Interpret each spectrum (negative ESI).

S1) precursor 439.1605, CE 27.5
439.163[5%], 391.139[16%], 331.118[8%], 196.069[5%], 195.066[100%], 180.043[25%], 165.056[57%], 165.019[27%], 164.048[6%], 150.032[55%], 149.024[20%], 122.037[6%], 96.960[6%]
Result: [M-H]- of C21H28O10; best candidate, uncertain: COc1cc(C(O)C(CO)Oc2c(OC)cc(C(O)C(O)CO)cc2OC)ccc1O.
Possible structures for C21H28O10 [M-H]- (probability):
  COc1cc(C(O)C(CO)Oc2c(OC)cc(C(O)C(O)CO)cc2OC)ccc1O: 64%
  something else: 36%
Peaks:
  149.024: C8H5O3-
  150.032: C8H6O3-•
  165.019: C8H5O4-
  165.056: C9H9O3-
  180.043: C9H8O4-•
  195.066: C10H11O4-
  331.118: C18H19O6-
  391.139: C20H23O8- (CH4O2 lost)
  439.163: precursor

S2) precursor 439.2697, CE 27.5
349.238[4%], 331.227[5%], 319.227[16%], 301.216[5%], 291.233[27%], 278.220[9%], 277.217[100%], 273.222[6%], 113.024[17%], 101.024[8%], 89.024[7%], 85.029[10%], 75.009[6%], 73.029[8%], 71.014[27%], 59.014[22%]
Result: Likely formula C24H40O7 ([M-H]-, ion C24H39O7-).

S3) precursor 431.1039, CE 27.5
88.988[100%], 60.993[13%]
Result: Candidate ion formulas, none certain: C14H23O15- (score 0.67, explains 91%); C18H25O8P2- (score 0.26, explains 91%). Assuming C14H23O15-: fragment formulas: 88.988 C2HO4-, 60.993 CHO3-.

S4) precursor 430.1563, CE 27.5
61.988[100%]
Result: Candidate ion formulas, none certain: C15H28NO13- (score 0.83, explains 93%).

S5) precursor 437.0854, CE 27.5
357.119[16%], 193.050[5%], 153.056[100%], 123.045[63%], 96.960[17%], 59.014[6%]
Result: Tentative composition C17H22ClO11-.
Peaks:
  59.014: C2H3O2-
  123.045: C7H7O2-
  153.056: C8H9O3-
  193.050: C10H9O4-
  357.119: C16H21O9- (CHClO2 lost)

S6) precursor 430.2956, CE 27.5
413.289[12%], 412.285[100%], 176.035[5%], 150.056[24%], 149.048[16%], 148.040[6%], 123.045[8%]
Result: Likely formula C26H41NO4 ([M-H]-, ion C26H40NO4-).

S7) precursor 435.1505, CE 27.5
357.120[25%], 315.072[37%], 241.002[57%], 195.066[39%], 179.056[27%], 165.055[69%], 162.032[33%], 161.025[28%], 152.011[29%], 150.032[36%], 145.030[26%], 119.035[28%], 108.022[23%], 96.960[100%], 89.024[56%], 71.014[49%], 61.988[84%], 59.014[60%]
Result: Tentative composition C18H27O12-.
Peaks:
  59.014: C2H3O2-
  71.014: C3H3O2-
  89.024: C3H5O3-
  108.022: C6H4O2-•
  119.035: C4H7O4-
  145.030: C9H5O2-
  150.032: C8H6O3-•
  152.011: C7H4O4-•
  161.025: C9H5O3-
  162.032: C9H6O3-•
  165.055: C9H9O3-
  179.056: C6H11O6-
  195.066: C10H11O4-
  315.072: C13H15O9-
  357.120: C16H21O9- (C2H6O3 lost)

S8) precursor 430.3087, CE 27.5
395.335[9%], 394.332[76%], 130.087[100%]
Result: Neutral losses: HCl to 394.332. By mass alone: 130.087 C6H12NO2-.

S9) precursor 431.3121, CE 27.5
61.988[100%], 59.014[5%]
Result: Candidate ion formulas, none certain: C22H43N2O6- (score 0.42, explains 69%).

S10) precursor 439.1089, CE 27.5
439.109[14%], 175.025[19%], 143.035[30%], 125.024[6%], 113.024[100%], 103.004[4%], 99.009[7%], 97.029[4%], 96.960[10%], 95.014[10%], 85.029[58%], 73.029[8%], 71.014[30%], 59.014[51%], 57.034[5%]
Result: Likely formula C16H24O14 ([M-H]-, ion C16H23O14-).
Peaks:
  57.034: C3H5O-
  59.014: C2H3O2-
  71.014: C3H3O2-
  73.029: C3H5O2-
  85.029: C4H5O2-
  95.014: C5H3O2-
  97.029: C5H5O2-
  99.009: C4H3O3-
  103.004: C3H3O4-
  113.024: C5H5O3-
  125.024: C6H5O3-
  143.035: C6H7O4-
  175.025: C6H7O6-
  439.109: precursor

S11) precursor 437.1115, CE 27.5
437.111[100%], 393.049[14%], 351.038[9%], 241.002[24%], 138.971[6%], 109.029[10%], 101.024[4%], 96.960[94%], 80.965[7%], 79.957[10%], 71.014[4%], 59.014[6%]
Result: Likely formula C17H26O11S ([M-H]-, ion C17H25O11S-).
Peaks:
  59.014: C2H3O2-
  71.014: C3H3O2-
  80.965: HO3S-
  96.960: HO4S-
  101.024: C4H5O3-
  109.029: C6H5O2-
  138.971: C2H3O5S-
  241.002: C6H9O8S-
  393.049: C14H17O11S- (C3H8 lost)
  437.111: precursor

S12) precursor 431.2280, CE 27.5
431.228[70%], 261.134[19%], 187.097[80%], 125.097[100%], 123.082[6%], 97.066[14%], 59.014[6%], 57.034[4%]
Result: Tentative composition C21H35O9-.
Peaks:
  57.034: C3H5O-
  59.014: C2H3O2-
  97.066: C6H9O-
  123.082: C8H11O-
  125.097: C8H13O-
  187.097: C9H15O4-
  431.228: precursor

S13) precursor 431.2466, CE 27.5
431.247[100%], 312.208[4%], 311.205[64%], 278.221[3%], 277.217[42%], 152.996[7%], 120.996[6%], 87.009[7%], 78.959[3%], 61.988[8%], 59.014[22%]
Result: By mass alone: 87.009 C3H3O3-, 59.014 C2H3O2-.

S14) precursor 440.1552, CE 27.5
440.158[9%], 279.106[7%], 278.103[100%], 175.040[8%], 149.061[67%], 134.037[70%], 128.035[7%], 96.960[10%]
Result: Neutral losses: C6H10O5 to 278.103. By mass alone: 128.035 C5H6NO3-.

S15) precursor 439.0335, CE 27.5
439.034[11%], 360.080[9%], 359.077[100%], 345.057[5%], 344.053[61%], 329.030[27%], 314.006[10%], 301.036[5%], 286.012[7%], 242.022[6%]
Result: The ion is C18H15O11S-.

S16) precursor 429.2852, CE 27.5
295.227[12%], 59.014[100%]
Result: Tentative composition C23H41O7-.
Peaks:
  59.014: C2H3O2-

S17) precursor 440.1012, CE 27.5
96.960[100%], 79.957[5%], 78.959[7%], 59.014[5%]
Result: By mass alone: 59.014 C2H3O2-. Candidate ion formulas, none certain: C19H22NO9S- (score 0.12, explains 88%).

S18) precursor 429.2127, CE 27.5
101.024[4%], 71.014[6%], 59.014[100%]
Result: Likely formula C21H34O9 ([M-H]-, ion C21H33O9-).
Peaks:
  59.014: C2H3O2-
  71.014: C3H3O2-
  101.024: C4H5O3-

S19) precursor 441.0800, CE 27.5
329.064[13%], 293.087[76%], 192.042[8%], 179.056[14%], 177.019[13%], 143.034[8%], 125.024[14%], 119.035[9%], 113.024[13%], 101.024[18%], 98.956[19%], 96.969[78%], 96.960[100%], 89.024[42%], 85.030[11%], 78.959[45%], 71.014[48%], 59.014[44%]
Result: By mass alone: 125.024 C6H5O3-, 113.024 C5H5O3-, 101.024 C4H5O3-, 89.024 C3H5O3-, 85.030 C4H5O2-, 71.014 C3H3O2-, 59.014 C2H3O2-. Possible markers: 89.024 (lactate).

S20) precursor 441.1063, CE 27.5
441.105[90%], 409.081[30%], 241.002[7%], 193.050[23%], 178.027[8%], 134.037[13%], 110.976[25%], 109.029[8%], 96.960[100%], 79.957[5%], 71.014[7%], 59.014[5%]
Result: Neutral losses: CH4O to 409.081. By mass alone: 109.029 C6H5O2-, 71.014 C3H3O2-, 59.014 C2H3O2-.

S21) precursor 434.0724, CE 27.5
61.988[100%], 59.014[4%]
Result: Candidate ion formulas, none certain: C19H21BrN3O4- (score 0.25, explains 93%).

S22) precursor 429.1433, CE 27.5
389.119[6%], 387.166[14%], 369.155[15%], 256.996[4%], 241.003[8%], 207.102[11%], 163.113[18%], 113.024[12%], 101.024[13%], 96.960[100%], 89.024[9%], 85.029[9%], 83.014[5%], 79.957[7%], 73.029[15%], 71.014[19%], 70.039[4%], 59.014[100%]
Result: By mass alone: 163.113 C11H15O-, 113.024 C5H5O3-, 101.024 C4H5O3-, 89.024 C3H5O3-, 85.029 C4H5O2-, 73.029 C3H5O2-, 71.014 C3H3O2-, 59.014 C2H3O2-. Candidate ion formulas, none certain: C16H29O11S- (score 0.31, explains 74%).

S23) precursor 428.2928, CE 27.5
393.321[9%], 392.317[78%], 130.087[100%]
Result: Tentatively the lipid FA 18:2 amide of leucine (C24H43NO3, [M+Cl]-).
Peaks:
  130.087: C6H12NO2-
  392.317: C24H42NO3- (HCl lost)

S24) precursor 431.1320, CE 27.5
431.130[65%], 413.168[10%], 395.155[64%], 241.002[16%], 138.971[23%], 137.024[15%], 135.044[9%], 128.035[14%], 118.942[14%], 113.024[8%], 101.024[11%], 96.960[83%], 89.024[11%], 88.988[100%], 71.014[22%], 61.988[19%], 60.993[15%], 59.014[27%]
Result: Neutral losses: HCl to 395.155. By mass alone: 128.035 C5H6NO3-, 113.024 C5H5O3-, 101.024 C4H5O3-, 89.024 C3H5O3-, 71.014 C3H3O2-, 59.014 C2H3O2-.

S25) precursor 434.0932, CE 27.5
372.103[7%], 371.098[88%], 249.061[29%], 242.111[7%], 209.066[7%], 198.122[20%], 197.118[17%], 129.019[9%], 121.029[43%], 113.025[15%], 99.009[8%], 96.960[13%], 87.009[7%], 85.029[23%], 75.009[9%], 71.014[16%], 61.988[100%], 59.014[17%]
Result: Tentative composition C16H20NO13-.
Peaks:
  59.014: C2H3O2-
  71.014: C3H3O2-
  75.009: C2H3O3-
  85.029: C4H5O2-
  87.009: C3H3O3-
  99.009: C4H3O3-
  113.025: C5H5O3-
  121.029: C7H5O2-
  129.019: C5H5O4-
  197.118: C11H17O3-
  209.066: C7H13O7-
  249.061: C9H13O8-

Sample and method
Study organism: Bassia scoparia
Instrument: Q Exactive
Dataset: Reference metabolome of Bassia scoparia, several tissues, redundant spectra removed
